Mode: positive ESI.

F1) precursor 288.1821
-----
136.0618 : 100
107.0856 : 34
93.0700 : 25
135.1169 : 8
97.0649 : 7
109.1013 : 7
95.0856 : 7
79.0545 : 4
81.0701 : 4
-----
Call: Small ions: 136.0618 C5H6N5+, 135.1169 C10H15+, 109.1013 C8H13+, 107.0856 C8H11+, 97.0649 C6H9O+, 95.0856 C7H11+, 93.0700 C7H9+. Commonly read as 136.0618 (protonated adenine), though other structures fit. Formula candidates: C15H22N5O+ 0.50. Retention time: 4.0 min.

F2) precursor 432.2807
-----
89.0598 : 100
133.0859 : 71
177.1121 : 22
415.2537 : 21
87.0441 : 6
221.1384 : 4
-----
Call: Likely Nonaethylene glycol, OCCOCCOCCOCCOCCOCCOCCOCCOCCO (C18H38O10, [M+NH4]+). Class: Organooxygen compounds. Retention time: 3.9 min.
Chance of each structure for C18H38O10 [M+NH4]+: Nonaethylene glycol, OCCOCCOCCOCCOCCOCCOCCOCCOCCO: 0.88; something else: 0.12
Annotated peaks: m/z 87.0441 C4H7O2+; m/z 89.0598 C4H9O2+ (piece *CCOCCO); m/z 133.0859 C6H13O3+ (piece *CCOCCOCCO); m/z 177.1121 C8H17O4+ (piece *CCOCCOCCOCCO); m/z 415.2537 C18H39O10+ (loss of NH3)

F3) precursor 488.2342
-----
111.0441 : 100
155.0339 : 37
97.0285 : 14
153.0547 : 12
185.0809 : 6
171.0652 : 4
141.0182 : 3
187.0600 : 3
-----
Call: Ion formula probably C19H38NO13+. Retention time: 3.9 min.
Annotated peaks: m/z 97.0285 C5H5O2+; m/z 111.0441 C6H7O2+; m/z 153.0547 C8H9O3+; m/z 155.0339 C7H7O4+; m/z 171.0652 C8H11O4+; m/z 185.0809 C9H13O4+

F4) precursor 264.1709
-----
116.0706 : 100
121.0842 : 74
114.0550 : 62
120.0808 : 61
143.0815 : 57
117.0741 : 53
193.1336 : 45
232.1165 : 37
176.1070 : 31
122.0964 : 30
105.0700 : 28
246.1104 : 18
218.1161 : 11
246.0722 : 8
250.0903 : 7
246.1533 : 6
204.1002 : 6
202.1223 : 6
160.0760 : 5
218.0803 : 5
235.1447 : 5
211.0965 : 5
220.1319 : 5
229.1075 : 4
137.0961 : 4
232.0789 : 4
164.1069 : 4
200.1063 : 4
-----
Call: Formula candidates: C14H22N3O2+ 0.74. Assuming C14H22N3O2+: assigned ions: 235.1447 C13H19N2O2+, 202.1223 C13H16NO+, 193.1336 C11H17N2O+, 176.1070 C11H14NO+, 164.1069 C10H14NO+, 160.0760 C10H10NO+, 143.0815 C6H11N2O2+, 137.0961 C9H13O+, 122.0964 C8H12N+, 120.0808 C8H10N+, 116.0706 C5H10NO2+, 114.0550 C5H8NO2+, 105.0700 C8H9+. Retention time: 3.8 min.

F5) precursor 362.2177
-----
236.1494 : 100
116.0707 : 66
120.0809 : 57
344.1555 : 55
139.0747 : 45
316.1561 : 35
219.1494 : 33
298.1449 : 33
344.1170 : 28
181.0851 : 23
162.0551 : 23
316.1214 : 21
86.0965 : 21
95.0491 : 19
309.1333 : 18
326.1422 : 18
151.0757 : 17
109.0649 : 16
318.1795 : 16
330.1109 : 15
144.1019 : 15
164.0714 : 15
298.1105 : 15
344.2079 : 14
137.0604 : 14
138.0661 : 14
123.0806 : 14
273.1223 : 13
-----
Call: Ion formula probably C17H32NO7+. This spectrum alone may not be enough to confirm it. Retention time: 3.9 min.
Annotated peaks: m/z 86.0965 C5H12N+; m/z 95.0491 C6H7O+; m/z 109.0649 C7H9O+; m/z 116.0707 C5H10NO2+; m/z 120.0809 C8H10N+; m/z 123.0806 C8H11O+; m/z 137.0604 C8H9O2+; m/z 139.0747 C8H11O2+; m/z 144.1019 C7H14NO2+; m/z 151.0757 C9H11O2+; m/z 162.0551 C9H8NO2+; m/z 164.0714 C9H10NO2+; m/z 181.0851 C10H13O3+; m/z 236.1494 C10H22NO5+

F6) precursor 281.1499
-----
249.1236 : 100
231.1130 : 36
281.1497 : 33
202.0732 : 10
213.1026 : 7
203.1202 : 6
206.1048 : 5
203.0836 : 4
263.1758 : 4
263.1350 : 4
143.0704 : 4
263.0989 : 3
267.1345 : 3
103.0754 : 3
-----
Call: Ion formula probably C14H21N2O4+. Retention time: 4.0 min.
Annotated peaks: m/z 213.1026 C13H13N2O+ (loss of CH8O3); m/z 231.1130 C13H15N2O2+ (loss of CH6O2); m/z 249.1236 C13H17N2O3+ (loss of CH4O); m/z 281.1497 C14H21N2O4+ (precursor)

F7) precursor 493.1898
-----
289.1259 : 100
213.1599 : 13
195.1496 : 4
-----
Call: Ion formula probably C19H34NaO13+. This ion alone may not settle the call. Retention time: 3.9 min.
Annotated peaks: m/z 289.1259 C11H22NaO7+

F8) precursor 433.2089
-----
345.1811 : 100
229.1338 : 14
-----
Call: Formula candidates: C21H29N4O6+ 0.16. Retention time: 3.9 min.

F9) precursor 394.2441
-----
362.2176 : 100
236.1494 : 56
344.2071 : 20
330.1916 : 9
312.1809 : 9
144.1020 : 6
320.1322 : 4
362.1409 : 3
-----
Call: Likely formula C18H35NO8 ([M+H]+, ion C18H36NO8+). Retention time: 3.8 min.
Annotated peaks: m/z 144.1020 C7H14NO2+; m/z 236.1494 C10H22NO5+; m/z 312.1809 C16H26NO5+ (loss of C2H10O3); m/z 330.1916 C16H28NO6+ (loss of C2H8O2); m/z 344.2071 C17H30NO6+ (loss of CH6O2); m/z 362.2176 C17H32NO7+ (loss of CH4O)

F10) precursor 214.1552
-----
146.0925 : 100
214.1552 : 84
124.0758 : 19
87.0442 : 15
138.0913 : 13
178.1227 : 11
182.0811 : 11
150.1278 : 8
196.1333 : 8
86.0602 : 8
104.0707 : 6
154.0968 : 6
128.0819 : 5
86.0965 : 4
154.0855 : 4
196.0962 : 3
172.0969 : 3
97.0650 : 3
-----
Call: Ion formula probably C10H20N3O2+. This spectrum alone may not be enough to confirm it. Retention time: 3.9 min.
Chance of each structure for C10H19N3O2 [M+H]+: CC(C)=CCNC(N)=NCCCC(=O)O: 0.15; N-(3-carboxypropyl)-N-(3-methyl-2-butenyl) guanidine, CC(C)=CCN(CCCC(=O)O)C(=N)N: 0.07; CC(C)=CCOC(=O)CCCN=C(N)N (in silico): 0.04; something else: 0.74
Annotated peaks: m/z 86.0602 C4H8NO+; m/z 86.0965 C5H12N+; m/z 87.0442 C4H7O2+; m/z 104.0707 C4H10NO2+; m/z 124.0758 C7H10NO+ (loss of C3H10N2O); m/z 128.0819 C5H10N3O+ (loss of C5H10O); m/z 138.0913 C8H12NO+ (loss of C2H8N2O); m/z 146.0925 C5H12N3O2+ (loss of C5H8); m/z 154.0968 C7H12N3O+ (loss of C3H8O); m/z 214.1552 C10H20N3O2+ (precursor)

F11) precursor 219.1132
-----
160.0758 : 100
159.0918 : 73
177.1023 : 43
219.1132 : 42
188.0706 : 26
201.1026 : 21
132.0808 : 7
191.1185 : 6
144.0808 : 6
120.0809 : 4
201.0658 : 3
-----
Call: [M+H]+ of C12H14N2O2; a weak lead is N-Acetylserotonin, CC(=O)NCCc1c[nH]c2ccc(O)cc12 or something close to it. Class: Indoles and derivatives. Retention time: 4.0 min.
Chance of each structure for C12H14N2O2 [M+H]+: N-Acetylserotonin, CC(=O)NCCc1c[nH]c2ccc(O)cc12: 0.09; N-[2-(2-oxo-1,3-dihydroindol-3-yl)ethyl]acetamide, CC(=O)NCCC1C(=O)Nc2ccccc21: 0.09; 1-acetyl-1,2,3,3a,8,8ahexahydropyrrolo[2,3-b]indol-3a-ol, CC(=O)N1CCC2(O)c3ccccc3NC12: 0.04; something else: 0.78
Annotated peaks: m/z 132.0808 C9H10N+ (loss of C3H5NO2); m/z 144.0808 C10H10N+ (loss of C2H5NO2); m/z 159.0918 C10H11N2+ (loss of C2H4O2); m/z 160.0758 C10H10NO+ (loss of C2H5NO); m/z 177.1023 C10H13N2O+ (loss of C2H2O); m/z 188.0706 C11H10NO2+ (loss of CH5N); m/z 191.1185 C11H15N2O+ (loss of CO); m/z 201.1026 C12H13N2O+ (loss of H2O); m/z 219.1132 C12H15N2O2+ (precursor)

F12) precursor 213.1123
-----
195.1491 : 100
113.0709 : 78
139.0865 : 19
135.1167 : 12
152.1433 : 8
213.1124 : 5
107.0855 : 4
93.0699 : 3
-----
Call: The ion is C11H17O4+. This scan alone may not settle the call. Some main peaks are unassigned, so the spectrum may be mixed. Retention time: 3.9 min.

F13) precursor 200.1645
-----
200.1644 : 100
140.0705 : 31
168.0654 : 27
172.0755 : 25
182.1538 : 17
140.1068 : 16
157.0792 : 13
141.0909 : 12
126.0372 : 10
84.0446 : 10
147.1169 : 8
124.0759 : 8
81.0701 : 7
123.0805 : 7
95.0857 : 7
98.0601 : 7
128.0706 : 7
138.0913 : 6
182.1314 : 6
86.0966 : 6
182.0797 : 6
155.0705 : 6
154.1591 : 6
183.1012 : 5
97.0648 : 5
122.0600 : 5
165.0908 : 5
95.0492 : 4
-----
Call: Ion formula probably C11H22NO2+. Retention time: 3.9 min.

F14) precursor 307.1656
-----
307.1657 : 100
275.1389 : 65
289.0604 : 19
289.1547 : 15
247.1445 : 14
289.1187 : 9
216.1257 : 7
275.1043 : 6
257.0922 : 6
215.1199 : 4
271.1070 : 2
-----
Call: Likely formula C16H22N2O4 ([M+H]+, ion C16H23N2O4+). Retention time: 3.9 min.
Chance of each structure for C16H22N2O4 [M+H]+: Diatretol, COC1(CC(C)C)NC(=O)C(O)(Cc2ccccc2)NC1=O: 0.24; something else: 0.76
Annotated peaks: m/z 216.1257 C13H16N2O+•; m/z 247.1445 C14H19N2O2+ (loss of C2H4O2); m/z 275.1389 C15H19N2O3+ (loss of CH4O); m/z 289.1547 C16H21N2O3+ (loss of H2O); m/z 307.1657 C16H23N2O4+ (precursor)

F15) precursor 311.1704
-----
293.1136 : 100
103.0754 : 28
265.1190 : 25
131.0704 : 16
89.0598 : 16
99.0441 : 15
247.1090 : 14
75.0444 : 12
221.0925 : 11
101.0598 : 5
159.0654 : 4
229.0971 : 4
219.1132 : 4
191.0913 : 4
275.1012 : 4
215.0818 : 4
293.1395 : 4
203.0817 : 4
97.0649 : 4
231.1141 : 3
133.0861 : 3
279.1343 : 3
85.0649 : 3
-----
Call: Ion formula probably C13H27O8+. This scan alone may not settle the call. Some main peaks are unassigned, so the spectrum may be mixed. Retention time: 4.0 min.

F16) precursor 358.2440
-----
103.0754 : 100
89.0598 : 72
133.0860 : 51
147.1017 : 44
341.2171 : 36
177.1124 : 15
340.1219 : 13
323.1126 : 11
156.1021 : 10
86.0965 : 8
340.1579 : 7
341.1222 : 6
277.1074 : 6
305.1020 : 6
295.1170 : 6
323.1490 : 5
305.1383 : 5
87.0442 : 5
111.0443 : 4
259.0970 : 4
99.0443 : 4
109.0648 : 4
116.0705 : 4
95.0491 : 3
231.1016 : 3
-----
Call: Likely COCCOCCOCCOCCOCCOCCOCCO (C15H32O8, [M+NH4]+). Class: Organooxygen compounds. Retention time: 4.0 min.
Chance of each structure for C15H32O8 [M+NH4]+: COCCOCCOCCOCCOCCOCCOCCO: 0.73; something else: 0.27
Annotated peaks: m/z 87.0442 C4H7O2+; m/z 89.0598 C4H9O2+; m/z 103.0754 C5H11O2+ (piece *CCOCCOC); m/z 111.0443 C6H7O2+; m/z 133.0860 C6H13O3+; m/z 147.1017 C7H15O3+ (piece *CCOCCOCCOC); m/z 156.1021 C8H14NO2+; m/z 177.1124 C8H17O4+; m/z 341.2171 C15H33O8+ (loss of NH3)

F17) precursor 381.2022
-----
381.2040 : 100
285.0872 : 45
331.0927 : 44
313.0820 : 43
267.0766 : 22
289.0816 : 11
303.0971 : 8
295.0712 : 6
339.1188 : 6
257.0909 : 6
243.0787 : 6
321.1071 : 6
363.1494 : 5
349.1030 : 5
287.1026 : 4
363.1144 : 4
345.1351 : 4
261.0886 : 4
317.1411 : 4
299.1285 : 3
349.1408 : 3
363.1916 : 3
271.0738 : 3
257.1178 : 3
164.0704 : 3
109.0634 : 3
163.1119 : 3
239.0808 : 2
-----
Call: Small ions: 163.1119 C11H15O+. Retention time: 4.0 min.

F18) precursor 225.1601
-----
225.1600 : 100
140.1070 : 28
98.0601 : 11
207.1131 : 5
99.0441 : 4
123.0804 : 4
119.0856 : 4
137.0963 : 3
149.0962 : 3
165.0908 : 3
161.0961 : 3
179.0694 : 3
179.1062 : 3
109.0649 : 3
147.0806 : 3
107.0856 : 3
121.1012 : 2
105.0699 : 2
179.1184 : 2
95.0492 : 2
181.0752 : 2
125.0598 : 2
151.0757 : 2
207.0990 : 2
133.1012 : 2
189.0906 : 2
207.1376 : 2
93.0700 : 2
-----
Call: Likely formula C12H20N2O2 ([M+H]+, ion C12H21N2O2+). Retention time: 3.8 min.
Chance of each structure for C12H20N2O2 [M+H]+: 1-[4-(2-oxopyrrolidin-1-yl)butyl]pyrrolidin-2-one, O=C1CCCN1CCCCN1CCCC1=O: 0.11; N-[4-[[(E)-but-2-enoyl]amino]butyl]but-2-enamide, CC=CC(=O)NCCCCNC(=O)C=CC: 0.06; something else: 0.83
Annotated peaks: m/z 93.0700 C7H9+; m/z 95.0492 C6H7O+; m/z 98.0601 C5H8NO+; m/z 99.0441 C5H7O2+; m/z 105.0699 C8H9+; m/z 107.0856 C8H11+; m/z 109.0649 C7H9O+; m/z 119.0856 C9H11+; m/z 123.0804 C8H11O+; m/z 125.0598 C7H9O2+; m/z 133.1012 C10H13+ (loss of C2H8N2O2); m/z 137.0963 C9H13O+ (loss of C3H8N2O); m/z 140.1070 C8H14NO+ (loss of C4H7NO); m/z 147.0806 C10H11O+ (loss of C2H10N2O); m/z 149.0962 C10H13O+ (loss of C2H8N2O); m/z 151.0757 C9H11O2+ (loss of C3H10N2); m/z 161.0961 C11H13O+ (loss of CH8N2O); m/z 165.0908 C10H13O2+ (loss of C2H8N2); m/z 179.1062 C11H15O2+ (loss of CH6N2); m/z 179.1184 C10H15N2O+ (loss of C2H6O); m/z 225.1600 C12H21N2O2+ (precursor)

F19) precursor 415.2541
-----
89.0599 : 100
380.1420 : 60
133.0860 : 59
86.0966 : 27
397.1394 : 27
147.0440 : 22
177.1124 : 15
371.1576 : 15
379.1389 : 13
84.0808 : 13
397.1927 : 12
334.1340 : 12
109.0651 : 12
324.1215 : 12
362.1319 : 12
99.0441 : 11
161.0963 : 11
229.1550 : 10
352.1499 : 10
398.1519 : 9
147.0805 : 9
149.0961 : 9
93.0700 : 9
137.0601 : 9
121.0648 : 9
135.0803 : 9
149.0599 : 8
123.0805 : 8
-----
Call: Small ions: 149.0961 C10H13O+, 137.0601 C8H9O2+, 135.0803 C9H11O+, 133.0860 C6H13O3+, 123.0805 C8H11O+, 121.0648 C8H9O+, 109.0651 C7H9O+, 99.0441 C5H7O2+, 93.0700 C7H9+, 89.0599 C4H9O2+, 86.0966 C5H12N+, 84.0808 C5H10N+. Commonly read as 133.0860 (polyethylene glycol unit), 89.0599 (polyethylene glycol unit), 86.0966 (leucine or isoleucine immonium), though other structures fit. Retention time: 3.9 min.

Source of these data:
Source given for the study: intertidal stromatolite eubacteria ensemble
Acquired on: Q Exactive
Material: pool water (dissolved organic matter)
Extract: methanol (100%)
Setting: stromatolite barrage pool
Site: S7
Method: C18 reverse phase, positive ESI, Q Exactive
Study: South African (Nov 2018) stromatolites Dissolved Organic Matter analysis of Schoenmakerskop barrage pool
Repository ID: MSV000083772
